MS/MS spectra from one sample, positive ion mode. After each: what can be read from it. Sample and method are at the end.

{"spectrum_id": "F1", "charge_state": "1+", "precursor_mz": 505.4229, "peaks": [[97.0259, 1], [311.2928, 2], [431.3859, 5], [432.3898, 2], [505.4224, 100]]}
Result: C30H58NaO4+; most likely C30H58O4 as [M+Na]+. No structure assigned. This ion alone may not settle the call. (p = 0.74). It comes off at 6.3 min.
Peak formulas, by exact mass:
- 505.4224 C30H58NaO4+ (precursor)
- 431.3859 C27H52NaO2+ loss of C3H6O2
- 97.0259 C3H6NaO2+

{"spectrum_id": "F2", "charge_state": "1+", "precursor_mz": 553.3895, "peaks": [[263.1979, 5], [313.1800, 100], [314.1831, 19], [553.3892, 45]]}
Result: C30H58NaO5S+; most likely C30H58O5S as [M+Na]+. No structure assigned. (p = 0.71). It comes off at 6.6 min.
Chance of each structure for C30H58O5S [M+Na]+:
- Didodecyl 3,3'-sulphinylbispropionate, CCCCCCCCCCCCOC(=O)CC[S+]([O-])CCC(=O)OCCCCCCCCCCCC 37%
- something else 63%
Peak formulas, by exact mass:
- 553.3892 C30H58NaO5S+ (precursor)
- 313.1800 C15H30NaO3S+
- 263.1979 C15H28NaO2+

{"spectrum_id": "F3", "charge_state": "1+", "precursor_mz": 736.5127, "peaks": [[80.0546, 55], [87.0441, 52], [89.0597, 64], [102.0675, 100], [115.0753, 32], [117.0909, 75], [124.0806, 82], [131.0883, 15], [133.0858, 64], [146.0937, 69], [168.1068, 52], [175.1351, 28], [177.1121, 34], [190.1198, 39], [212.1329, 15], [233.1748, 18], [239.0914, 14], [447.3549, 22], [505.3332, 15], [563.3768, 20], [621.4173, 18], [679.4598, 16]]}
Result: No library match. Formula: undetermined. Low-mass fragments fit 133.0858 C6H13O3+, 117.0909 C6H13O2+, 115.0753 C6H11O2+, 89.0597 C4H9O2+, 87.0441 C4H7O2+. Commonly read as 133.0858 (polyethylene glycol unit), 89.0597 (polyethylene glycol unit), though other structures fit. It comes off at 6.6 min.

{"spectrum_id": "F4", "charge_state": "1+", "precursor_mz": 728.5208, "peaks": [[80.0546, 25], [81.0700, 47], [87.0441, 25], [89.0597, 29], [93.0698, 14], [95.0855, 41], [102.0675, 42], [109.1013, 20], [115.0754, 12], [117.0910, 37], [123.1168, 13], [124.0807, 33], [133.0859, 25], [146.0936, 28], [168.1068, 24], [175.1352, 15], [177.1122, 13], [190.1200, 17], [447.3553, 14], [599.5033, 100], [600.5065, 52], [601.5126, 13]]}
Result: Ion formula probably C40H75NO8P+. (p = 0.79). It comes off at 6.3 min.
Chance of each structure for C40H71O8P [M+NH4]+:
- CCCCCC=CCC=CCCCCCCCC(=O)OCC(COP(=O)(O)OC)OC(=O)CCCCCCCC=CCC=CCCCCC 13%
- something else 87%
Peak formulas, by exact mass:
- 599.5033 C39H67O4+
- 175.1352 C12H17N+•
- 117.0910 C6H13O2+
- 115.0754 C6H11O2+
- 109.1013 C8H13+
- 95.0855 C7H11+
- 93.0698 C7H9+
- 87.0441 C4H7O2+
- 81.0700 C6H9+

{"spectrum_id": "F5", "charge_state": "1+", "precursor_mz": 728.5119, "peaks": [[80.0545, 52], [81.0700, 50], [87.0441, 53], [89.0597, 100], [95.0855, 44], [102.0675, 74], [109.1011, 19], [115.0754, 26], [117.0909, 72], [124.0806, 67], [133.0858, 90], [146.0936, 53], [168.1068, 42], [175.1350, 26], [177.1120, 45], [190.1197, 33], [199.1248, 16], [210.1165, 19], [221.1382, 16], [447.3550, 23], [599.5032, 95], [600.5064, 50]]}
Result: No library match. Formula: undetermined. Low-mass fragments fit 133.0858 C6H13O3+, 117.0909 C6H13O2+, 115.0754 C6H11O2+, 109.1011 C8H13+, 95.0855 C7H11+, 89.0597 C4H9O2+, 87.0441 C4H7O2+, 81.0700 C6H9+. Commonly read as 133.0858 (polyethylene glycol unit), 89.0597 (polyethylene glycol unit), though other structures fit. It comes off at 6.4 min.

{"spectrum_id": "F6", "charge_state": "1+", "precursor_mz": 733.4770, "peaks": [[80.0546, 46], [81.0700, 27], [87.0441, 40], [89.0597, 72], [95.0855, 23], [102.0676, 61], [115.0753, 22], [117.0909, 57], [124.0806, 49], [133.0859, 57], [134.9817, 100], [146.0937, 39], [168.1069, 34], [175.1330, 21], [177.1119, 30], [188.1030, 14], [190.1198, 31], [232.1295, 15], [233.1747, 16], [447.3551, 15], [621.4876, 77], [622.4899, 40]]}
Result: Tentatively CCCCCC=CCC=CCCCCCCCC(=O)OCC(COP(=O)(O)OC)OC(=O)CCCCCCCC=CCC=CCCCCC or a related isomer (C40H71O8P, [M+Na]+). This scan alone may not settle the call. (p = 0.57). It comes off at 6.7 min.
Chance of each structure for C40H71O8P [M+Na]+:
- CCCCCC=CCC=CCCCCCCCC(=O)OCC(COP(=O)(O)OC)OC(=O)CCCCCCCC=CCC=CCCCCC 57%
- CCC=CCC=CCC=CCCCCCCCCCC(=O)OC(COC(=O)CCCCCCCC=CCCCCCC)COP(=O)(O)OC 3%
- something else 40%
Peak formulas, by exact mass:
- 233.1747 C12H25O4+
- 175.1330 C9H19O3+
- 134.9817 CH5NaO4P+
- 117.0909 C6H13O2+
- 115.0753 C6H11O2+
- 95.0855 C7H11+
- 87.0441 C4H7O2+
- 81.0700 C6H9+

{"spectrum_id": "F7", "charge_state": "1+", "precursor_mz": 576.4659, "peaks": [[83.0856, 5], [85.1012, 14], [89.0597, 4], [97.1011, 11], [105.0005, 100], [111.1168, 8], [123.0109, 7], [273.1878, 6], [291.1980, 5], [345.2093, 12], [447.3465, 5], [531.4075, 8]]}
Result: C32H66NO5S+; most likely C32H62O5S as [M+NH4]+. No structure assigned. (p = 0.81). It comes off at 6.6 min.
Chance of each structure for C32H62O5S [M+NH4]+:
- CCCCCCCCCCCCCCOC(=O)CCS(=O)CCC(=O)OCCCCCCCCCCCC (in silico) 19%
- something else 81%
Peak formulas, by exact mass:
- 531.4075 C30H59O5S+ loss of C2H7N
- 273.1878 C15H29O2S+
- 123.0109 C3H7O3S+
- 111.1168 C8H15+
- 105.0005 C3H5O2S+
- 97.1011 C7H13+
- 85.1012 C6H13+
- 83.0856 C6H11+

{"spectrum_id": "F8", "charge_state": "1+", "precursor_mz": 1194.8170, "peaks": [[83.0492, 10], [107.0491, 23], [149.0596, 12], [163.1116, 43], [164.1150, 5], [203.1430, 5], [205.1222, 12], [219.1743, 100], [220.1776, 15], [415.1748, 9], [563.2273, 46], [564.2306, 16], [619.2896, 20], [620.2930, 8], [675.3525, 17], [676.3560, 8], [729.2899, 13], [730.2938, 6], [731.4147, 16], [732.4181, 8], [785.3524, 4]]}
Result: [M+NH4]+ of C73H108O12, probably Antioxidant 1010, CC(C)(C)c1cc(CCC(=O)OCC(COC(=O)CCc2cc(C(C)(C)C)c(O)c(C(C)(C)C)c2)(COC(=O)CCc2cc(C(C)(C)C)c(O)c(C(C)(C)C)c2)COC(=O)CCc2cc(C(C)(C)C)c(O)c(C(C)(C)C)c2)cc(C(C)(C)C)c1O. (p = 0.84). It comes off at 6.8 min.
Chance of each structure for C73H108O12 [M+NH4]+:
- Antioxidant 1010, CC(C)(C)c1cc(CCC(=O)OCC(COC(=O)CCc2cc(C(C)(C)C)c(O)c(C(C)(C)C)c2)(COC(=O)CCc2cc(C(C)(C)C)c(O)c(C(C)(C)C)c2)COC(=O)CCc2cc(C(C)(C)C)c(O)c(C(C)(C)C)c2)cc(C(C)(C)C)c1O 84%
- something else 16%
Peak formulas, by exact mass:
- 785.3524 C45H53O12+
- 731.4147 C44H59O9+
- 729.2899 C41H45O12+
- 675.3525 C40H51O9+
- 415.1748 C23H27O7+
- 219.1743 C15H23O+
- 205.1222 C13H17O2+
- 203.1430 C14H19O+
- 163.1116 C11H15O+
- 149.0596 C9H9O2+
- 107.0491 C7H7O+ hydroxybenzyl
- 83.0492 C5H7O+

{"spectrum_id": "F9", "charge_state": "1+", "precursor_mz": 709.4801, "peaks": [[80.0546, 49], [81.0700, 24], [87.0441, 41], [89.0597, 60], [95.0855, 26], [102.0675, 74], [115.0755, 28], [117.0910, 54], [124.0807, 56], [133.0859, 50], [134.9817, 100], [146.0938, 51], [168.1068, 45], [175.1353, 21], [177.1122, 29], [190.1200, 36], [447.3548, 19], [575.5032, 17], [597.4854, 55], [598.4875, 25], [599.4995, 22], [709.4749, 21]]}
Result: C38H71NaO8P+; most likely C38H71O8P as [M+Na]+. No structure assigned. Class: Glycerophospholipids. This scan alone may not settle the call. (p = 0.87). It comes off at 6.5 min.
Chance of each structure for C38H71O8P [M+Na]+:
- CCCCCC=CCC=CCCCCCCCC(=O)OC(COC(=O)CCCCCCCCCCCCCCC)COP(=O)(O)OC 15%
- CCCCCCC=CCC=CCCCCCCCC(=O)OC(COC(=O)CCCCCCCCCCCCCC)COP(=O)(O)OC 3%
- CCCCC=CCC=CCCCCCCCC(=O)OC(COC(=O)CCCCCCCCCCCCCCCC)COP(=O)(O)OC 3%
- something else 79%
Peak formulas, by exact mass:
- 709.4749 C38H71NaO8P+ (precursor)
- 599.4995 C37H68NaO4+
- 134.9817 CH5NaO4P+
- 117.0910 C6H13O2+
- 115.0755 C6H11O2+
- 95.0855 C7H11+
- 87.0441 C4H7O2+
- 81.0700 C6H9+

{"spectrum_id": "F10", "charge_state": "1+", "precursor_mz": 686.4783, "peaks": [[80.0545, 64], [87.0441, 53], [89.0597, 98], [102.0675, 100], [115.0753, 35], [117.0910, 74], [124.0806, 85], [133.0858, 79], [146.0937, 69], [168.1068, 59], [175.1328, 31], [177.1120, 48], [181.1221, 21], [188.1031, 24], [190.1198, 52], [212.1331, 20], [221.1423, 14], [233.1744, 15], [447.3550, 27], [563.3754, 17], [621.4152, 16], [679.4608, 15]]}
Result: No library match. Formula: undetermined. Low-mass fragments fit 133.0858 C6H13O3+, 117.0910 C6H13O2+, 115.0753 C6H11O2+, 89.0597 C4H9O2+, 87.0441 C4H7O2+. Commonly read as 133.0858 (polyethylene glycol unit), 89.0597 (polyethylene glycol unit), though other structures fit. It comes off at 6.6 min.

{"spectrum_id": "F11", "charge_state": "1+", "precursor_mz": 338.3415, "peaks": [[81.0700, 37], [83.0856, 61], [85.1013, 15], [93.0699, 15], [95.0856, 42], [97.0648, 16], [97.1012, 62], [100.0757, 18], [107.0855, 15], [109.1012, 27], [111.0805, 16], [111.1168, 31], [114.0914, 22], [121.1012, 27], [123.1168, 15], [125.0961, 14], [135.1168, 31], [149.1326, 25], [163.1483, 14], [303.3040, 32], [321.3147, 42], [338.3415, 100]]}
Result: C22H44NO+; most likely C22H43NO as [M+H]+. No structure assigned. Class: Fatty Acyls. (p = 0.98). It comes off at 6.2 min.
Peak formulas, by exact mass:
- 338.3415 C22H44NO+ (precursor)
- 321.3147 C22H41O+ loss of NH3
- 303.3040 C22H39+ loss of H2O + NH3
- 163.1483 C12H19+
- 149.1326 C11H17+
- 135.1168 C10H15+
- 125.0961 C8H13O+
- 121.1012 C9H13+
- 114.0914 C6H12NO+
- 111.1168 C8H15+
- 111.0805 C7H11O+
- 109.1012 C8H13+
- 107.0855 C8H11+
- 100.0757 C5H10NO+
- 97.1012 C7H13+
- 97.0648 C6H9O+
- 95.0856 C7H11+
- 93.0699 C7H9+
- 85.1013 C6H13+
- 83.0856 C6H11+
- 81.0700 C6H9+

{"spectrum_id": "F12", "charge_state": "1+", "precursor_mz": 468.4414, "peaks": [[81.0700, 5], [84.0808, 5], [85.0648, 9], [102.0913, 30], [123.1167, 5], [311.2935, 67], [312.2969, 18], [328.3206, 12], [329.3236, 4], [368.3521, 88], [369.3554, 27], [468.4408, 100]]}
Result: Tentatively CCCCCCCCCCCCCCCCCC(=O)OCCN1C(C)(C)CC(O)CC1(C)C or a related isomer (C29H57NO3, [M+H]+). (p = 0.62). It comes off at 6.6 min.
Chance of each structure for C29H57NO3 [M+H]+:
- CCCCCCCCCCCCCCCCCC(=O)OCCN1C(C)(C)CC(O)CC1(C)C 62%
- something else 38%
Peak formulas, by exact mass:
- 468.4408 C29H58NO3+ (precursor)
- 368.3521 C23H46NO2+
- 328.3206 C20H42NO2+
- 311.2935 C20H39O2+
- 102.0913 C5H12NO+
- 85.0648 C5H9O+
- 84.0808 C5H10N+
- 81.0700 C6H9+

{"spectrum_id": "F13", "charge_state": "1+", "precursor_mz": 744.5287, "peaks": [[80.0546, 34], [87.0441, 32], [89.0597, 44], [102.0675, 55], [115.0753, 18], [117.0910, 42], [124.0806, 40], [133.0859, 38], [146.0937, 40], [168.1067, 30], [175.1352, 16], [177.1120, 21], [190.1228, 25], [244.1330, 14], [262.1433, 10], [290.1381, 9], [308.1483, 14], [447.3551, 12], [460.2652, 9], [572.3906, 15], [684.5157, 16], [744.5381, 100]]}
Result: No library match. Formula: undetermined. Low-mass fragments fit 133.0859 C6H13O3+, 117.0910 C6H13O2+, 115.0753 C6H11O2+, 89.0597 C4H9O2+, 87.0441 C4H7O2+. Commonly read as 133.0859 (polyethylene glycol unit), 89.0597 (polyethylene glycol unit), though other structures fit. It comes off at 6.7 min.

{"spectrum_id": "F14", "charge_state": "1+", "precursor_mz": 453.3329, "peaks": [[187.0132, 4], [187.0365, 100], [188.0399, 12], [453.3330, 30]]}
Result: Ion formula probably C28H46NaO3+. This ion alone may not settle the call. (p = 0.59). It comes off at 6.6 min.
Peak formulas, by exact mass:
- 453.3330 C28H46NaO3+ (precursor)
- 187.0365 C9H8NaO3+

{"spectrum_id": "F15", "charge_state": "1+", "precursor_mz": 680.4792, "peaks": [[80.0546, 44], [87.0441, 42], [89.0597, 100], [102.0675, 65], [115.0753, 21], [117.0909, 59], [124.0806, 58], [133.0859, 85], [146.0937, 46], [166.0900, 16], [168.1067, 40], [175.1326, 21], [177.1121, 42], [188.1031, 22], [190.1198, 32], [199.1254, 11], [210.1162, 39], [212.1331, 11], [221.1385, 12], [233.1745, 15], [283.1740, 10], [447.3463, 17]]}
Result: Ion formula probably C42H67NO4P+. This ion alone may not settle the call. It comes off at 6.4 min.

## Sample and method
Organism or sample type: Zea mays with Bacillus subtilis
Acquired on: Q-Exactive
Preparation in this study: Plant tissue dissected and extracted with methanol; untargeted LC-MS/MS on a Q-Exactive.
Material: corn plant tissue
Extract: methanol
Treatment: Bacillus subtilis inoculation
Dataset: Corn-Bacillus Interaction V
Tags: Metabolomics, LC-MS/MS, Corn, Plant Microbe interaction
Repository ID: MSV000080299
